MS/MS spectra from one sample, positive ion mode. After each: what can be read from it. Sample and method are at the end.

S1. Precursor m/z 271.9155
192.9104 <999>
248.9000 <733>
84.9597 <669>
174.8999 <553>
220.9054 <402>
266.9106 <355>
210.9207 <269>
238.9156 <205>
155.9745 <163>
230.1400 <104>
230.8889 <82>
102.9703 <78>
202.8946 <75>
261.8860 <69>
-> Likely inorganic or metal-containing ion. (p = 0.80). RT 185 s.

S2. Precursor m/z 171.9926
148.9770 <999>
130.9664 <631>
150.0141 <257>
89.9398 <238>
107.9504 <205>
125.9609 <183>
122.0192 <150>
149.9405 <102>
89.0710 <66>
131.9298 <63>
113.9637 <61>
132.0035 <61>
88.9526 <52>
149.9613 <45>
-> Likely inorganic or metal-containing ion. (p = 0.80). RT 212 s.

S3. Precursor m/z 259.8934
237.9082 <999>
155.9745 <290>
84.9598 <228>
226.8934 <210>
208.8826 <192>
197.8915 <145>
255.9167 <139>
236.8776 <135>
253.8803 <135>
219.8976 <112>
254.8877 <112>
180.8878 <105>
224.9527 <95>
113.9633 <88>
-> Likely inorganic or metal-containing ion. (p = 0.80). RT 210 s.

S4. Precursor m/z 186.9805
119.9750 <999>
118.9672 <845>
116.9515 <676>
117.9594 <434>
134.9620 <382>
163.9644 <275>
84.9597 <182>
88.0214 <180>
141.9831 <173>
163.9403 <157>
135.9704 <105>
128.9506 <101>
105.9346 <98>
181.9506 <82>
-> Likely inorganic or metal-containing ion. (p = 0.80). RT 184 s.

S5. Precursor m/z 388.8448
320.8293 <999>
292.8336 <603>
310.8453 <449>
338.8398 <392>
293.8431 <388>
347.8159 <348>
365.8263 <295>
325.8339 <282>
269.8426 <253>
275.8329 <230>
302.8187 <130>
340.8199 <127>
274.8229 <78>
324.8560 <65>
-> Likely inorganic or metal-containing ion. (p = 0.80). RT 206 s.

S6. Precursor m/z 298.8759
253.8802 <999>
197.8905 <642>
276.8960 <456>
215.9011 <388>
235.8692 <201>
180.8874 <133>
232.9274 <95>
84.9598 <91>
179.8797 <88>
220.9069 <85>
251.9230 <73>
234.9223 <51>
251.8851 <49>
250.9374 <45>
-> Likely inorganic or metal-containing ion. (p = 0.80). RT 202 s.

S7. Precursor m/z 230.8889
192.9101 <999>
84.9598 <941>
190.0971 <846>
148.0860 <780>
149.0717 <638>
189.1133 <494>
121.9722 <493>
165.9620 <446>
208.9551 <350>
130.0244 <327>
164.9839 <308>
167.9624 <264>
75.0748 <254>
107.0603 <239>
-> No confident match or formula. RT 196 s.

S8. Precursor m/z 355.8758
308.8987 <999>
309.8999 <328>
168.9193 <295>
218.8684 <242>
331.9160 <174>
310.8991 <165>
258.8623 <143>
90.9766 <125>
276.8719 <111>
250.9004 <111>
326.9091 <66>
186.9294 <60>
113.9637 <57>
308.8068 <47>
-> Likely inorganic or metal-containing ion. (p = 0.80). RT 185 s.

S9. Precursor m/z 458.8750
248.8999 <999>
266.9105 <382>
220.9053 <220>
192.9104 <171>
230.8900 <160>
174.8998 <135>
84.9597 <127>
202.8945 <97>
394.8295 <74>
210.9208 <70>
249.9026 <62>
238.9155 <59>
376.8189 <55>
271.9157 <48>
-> Likely inorganic or metal-containing ion. (p = 0.80). RT 185 s.

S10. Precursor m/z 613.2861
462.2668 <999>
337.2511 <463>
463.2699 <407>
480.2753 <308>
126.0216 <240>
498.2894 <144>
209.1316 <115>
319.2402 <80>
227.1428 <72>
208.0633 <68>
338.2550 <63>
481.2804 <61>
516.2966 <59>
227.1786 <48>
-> Assigned ions: 498.2894 C23H48NO6S2+, 462.2668 C22H40NO9+, 227.1428 C16H19O+, 126.0216 C2H8NO3S+. [M+NH4]+ of C26H45NO10S2; a weak lead is 3-Sulfocholyltaurine, CC(CCC(=O)NCCS(=O)(=O)O)C1CCC2C3C(O)CC4CC(OS(=O)(=O)O)CCC4(C)C3CC(O)C12C or something close to it. Likely class: Steroids and steroid derivatives. (p = 0.52). RT 189 s.
Structure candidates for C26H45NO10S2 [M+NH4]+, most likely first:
- 24% 3-Sulfocholyltaurine, CC(CCC(=O)NCCS(=O)(=O)O)C1CCC2C3C(O)CC4CC(OS(=O)(=O)O)CCC4(C)C3CC(O)C12C
- 14% CC(CCC(=O)NCCS(=O)(=O)O)C1CCC2C3C(OS(=O)(=O)O)CC4CC(O)CCC4(C)C3CC(O)C12C
- 3% CC(CCC(=O)NCCS(=O)(=O)O)C1CCC2C3C(O)CC4CC(O)CCC4(C)C3CC(OS(=O)(=O)O)C12C (in silico)
- 59% something else

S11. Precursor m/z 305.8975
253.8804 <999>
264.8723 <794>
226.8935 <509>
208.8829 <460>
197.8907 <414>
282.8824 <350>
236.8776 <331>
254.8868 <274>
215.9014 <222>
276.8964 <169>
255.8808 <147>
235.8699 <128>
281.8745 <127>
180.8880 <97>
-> Likely inorganic or metal-containing ion. (p = 0.80). RT 211 s.

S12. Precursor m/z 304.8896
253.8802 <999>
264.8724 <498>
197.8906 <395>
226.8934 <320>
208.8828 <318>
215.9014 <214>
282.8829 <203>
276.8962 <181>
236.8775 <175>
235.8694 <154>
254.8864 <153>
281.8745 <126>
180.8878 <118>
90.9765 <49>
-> Likely inorganic or metal-containing ion. (p = 0.80). RT 205 s.

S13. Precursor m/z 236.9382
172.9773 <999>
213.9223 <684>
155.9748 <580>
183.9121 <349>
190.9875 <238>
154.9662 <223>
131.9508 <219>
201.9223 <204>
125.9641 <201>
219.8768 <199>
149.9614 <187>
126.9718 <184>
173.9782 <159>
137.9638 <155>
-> Likely inorganic or metal-containing ion. (p = 0.80). RT 213 s.

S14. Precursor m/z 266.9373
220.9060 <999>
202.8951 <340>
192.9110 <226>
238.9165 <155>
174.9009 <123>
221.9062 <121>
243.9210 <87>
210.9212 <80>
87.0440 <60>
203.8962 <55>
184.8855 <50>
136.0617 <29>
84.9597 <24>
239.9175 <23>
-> Likely inorganic or metal-containing ion. (p = 0.80). RT 191 s.

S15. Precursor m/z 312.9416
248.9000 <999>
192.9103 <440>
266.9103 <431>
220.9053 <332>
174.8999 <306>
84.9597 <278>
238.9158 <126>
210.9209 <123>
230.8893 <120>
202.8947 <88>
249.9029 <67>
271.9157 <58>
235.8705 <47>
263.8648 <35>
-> Likely inorganic or metal-containing ion. (p = 0.80). RT 187 s.

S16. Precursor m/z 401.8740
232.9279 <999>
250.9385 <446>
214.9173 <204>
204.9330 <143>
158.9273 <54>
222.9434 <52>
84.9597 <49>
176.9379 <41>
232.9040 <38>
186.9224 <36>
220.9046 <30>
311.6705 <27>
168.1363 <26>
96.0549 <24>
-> Likely inorganic or metal-containing ion. (p = 0.80). RT 198 s.

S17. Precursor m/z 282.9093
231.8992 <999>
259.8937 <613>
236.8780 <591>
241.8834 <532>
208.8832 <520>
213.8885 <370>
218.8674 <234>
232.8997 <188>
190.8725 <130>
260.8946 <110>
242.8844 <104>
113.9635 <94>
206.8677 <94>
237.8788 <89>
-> Likely inorganic or metal-containing ion. (p = 0.80). RT 184 s.

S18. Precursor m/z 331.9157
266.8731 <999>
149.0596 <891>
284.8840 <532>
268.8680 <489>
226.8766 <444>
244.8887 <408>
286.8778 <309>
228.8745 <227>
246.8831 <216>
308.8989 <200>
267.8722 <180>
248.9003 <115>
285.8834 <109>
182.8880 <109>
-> Likely inorganic or metal-containing ion. (p = 0.80). RT 211 s.

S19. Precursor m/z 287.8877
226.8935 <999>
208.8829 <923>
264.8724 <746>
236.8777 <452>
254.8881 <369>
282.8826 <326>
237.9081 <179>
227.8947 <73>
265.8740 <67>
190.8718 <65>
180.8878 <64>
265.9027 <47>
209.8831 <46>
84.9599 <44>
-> Likely inorganic or metal-containing ion. (p = 0.80). RT 207 s.

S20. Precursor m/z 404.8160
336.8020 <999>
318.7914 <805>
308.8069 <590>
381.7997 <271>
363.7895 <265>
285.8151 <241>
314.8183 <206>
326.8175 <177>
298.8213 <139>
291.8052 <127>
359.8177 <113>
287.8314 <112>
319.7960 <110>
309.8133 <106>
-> Likely inorganic or metal-containing ion. (p = 0.80). RT 210 s.

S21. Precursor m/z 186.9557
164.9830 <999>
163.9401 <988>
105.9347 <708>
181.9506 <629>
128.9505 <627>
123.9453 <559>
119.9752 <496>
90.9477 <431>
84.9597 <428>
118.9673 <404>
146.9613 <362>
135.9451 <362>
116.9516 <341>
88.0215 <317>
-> Likely inorganic or metal-containing ion. (p = 0.80). RT 203 s.

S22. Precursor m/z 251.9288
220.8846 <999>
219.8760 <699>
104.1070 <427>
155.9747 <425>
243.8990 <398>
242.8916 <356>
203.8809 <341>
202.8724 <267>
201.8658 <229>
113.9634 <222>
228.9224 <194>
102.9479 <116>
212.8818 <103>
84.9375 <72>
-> Likely inorganic or metal-containing ion. (p = 0.80). RT 212 s.

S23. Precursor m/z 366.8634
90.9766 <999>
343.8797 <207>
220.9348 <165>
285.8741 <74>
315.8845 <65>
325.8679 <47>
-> Likely inorganic or metal-containing ion. (p = 0.80). RT 195 s.

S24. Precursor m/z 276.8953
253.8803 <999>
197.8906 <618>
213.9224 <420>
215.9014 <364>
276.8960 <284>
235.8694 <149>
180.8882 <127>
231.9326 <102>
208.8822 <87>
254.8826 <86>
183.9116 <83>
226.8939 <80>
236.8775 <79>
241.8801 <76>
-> Likely inorganic or metal-containing ion. (p = 0.80). RT 213 s.

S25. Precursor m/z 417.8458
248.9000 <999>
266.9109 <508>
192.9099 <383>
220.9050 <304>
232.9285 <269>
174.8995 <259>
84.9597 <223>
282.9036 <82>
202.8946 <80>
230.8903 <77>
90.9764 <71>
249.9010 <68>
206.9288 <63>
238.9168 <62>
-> Likely inorganic or metal-containing ion. (p = 0.80). RT 191 s.

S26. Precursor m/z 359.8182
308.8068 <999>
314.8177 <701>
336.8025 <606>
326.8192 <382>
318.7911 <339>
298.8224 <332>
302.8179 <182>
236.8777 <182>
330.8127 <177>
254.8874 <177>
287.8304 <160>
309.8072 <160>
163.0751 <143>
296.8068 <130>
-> Likely inorganic or metal-containing ion. (p = 0.80). RT 206 s.

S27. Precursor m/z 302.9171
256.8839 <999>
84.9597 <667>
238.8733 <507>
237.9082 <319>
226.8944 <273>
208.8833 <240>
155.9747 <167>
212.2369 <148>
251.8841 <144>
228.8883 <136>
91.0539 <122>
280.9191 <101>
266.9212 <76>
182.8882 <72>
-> Likely inorganic or metal-containing ion. (p = 0.80). RT 186 s.

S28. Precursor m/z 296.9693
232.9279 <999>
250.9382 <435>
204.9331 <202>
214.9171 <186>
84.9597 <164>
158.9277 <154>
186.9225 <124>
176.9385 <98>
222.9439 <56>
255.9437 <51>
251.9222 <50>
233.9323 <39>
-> Likely inorganic or metal-containing ion. (p = 0.80). RT 194 s.

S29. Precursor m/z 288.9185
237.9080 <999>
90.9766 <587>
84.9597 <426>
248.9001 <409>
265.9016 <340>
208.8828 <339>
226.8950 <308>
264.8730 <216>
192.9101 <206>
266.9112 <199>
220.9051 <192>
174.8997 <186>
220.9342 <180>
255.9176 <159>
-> Likely inorganic or metal-containing ion. (p = 0.80). RT 192 s.

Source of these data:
Acquired on: Q Exactive
Study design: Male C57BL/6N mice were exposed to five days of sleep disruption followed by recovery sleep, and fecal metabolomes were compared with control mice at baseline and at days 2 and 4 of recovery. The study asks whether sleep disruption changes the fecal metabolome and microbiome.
Method: C18 UHPLC, Q Exactive, positive mode
Run type: blank
Study: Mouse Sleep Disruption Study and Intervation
